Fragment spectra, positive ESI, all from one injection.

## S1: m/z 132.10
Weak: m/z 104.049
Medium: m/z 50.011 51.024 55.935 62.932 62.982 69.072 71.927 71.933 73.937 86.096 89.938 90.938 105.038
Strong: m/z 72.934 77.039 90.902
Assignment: By mass alone: 86.096 C5H12N+. The spectrum may be mixed. It comes off at 328 s.

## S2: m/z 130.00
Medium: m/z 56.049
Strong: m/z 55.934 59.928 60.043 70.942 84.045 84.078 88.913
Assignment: Reads as inorganic or metal-containing ion. This scan alone may not settle the call. It comes off at 328 s.

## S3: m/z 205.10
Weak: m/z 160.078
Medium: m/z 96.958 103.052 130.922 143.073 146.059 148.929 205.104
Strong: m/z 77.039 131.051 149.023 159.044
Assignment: Reads as inorganic or metal-containing ion. This scan alone may not settle the call. The spectrum may be mixed. It comes off at 328 s.

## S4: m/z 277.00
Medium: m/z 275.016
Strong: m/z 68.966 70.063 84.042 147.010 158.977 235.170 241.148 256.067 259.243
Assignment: Reads as inorganic or metal-containing ion. This scan alone may not settle the call. It comes off at 328 s.

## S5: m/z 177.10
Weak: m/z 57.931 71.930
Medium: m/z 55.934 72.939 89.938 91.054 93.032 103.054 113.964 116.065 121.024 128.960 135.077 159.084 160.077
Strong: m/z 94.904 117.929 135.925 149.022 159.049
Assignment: Reads as inorganic or metal-containing ion. This scan alone may not settle the call. It comes off at 328 s.

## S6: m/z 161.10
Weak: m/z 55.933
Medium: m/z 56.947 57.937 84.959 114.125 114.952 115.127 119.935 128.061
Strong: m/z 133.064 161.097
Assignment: Reads as inorganic or metal-containing ion. This scan alone may not settle the call. It comes off at 328 s.

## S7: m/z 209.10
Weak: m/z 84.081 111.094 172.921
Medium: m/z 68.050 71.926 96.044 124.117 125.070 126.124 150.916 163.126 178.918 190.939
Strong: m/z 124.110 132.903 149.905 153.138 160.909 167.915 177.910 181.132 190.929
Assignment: Reads as inorganic or metal-containing ion. This scan alone may not settle the call. It comes off at 328 s.

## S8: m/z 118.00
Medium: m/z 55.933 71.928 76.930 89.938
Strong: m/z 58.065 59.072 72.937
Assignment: Reads as inorganic or metal-containing ion. It comes off at 328 s.

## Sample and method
Organism: Mus musculus
Mass spectrometer: ABI Sciex 5600 TripleTOF
Preparation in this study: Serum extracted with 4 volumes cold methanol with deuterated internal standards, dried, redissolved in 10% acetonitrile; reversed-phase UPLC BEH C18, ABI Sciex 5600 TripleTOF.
Sample metadata: genotype: Ahr heterozygous (Ahr+/-); treatment: none (chow diet); material: serum; chromatography: Reversed phase; ACQUITY UPLC BEH C18 (100 x 2.1mm,1.7um)
Data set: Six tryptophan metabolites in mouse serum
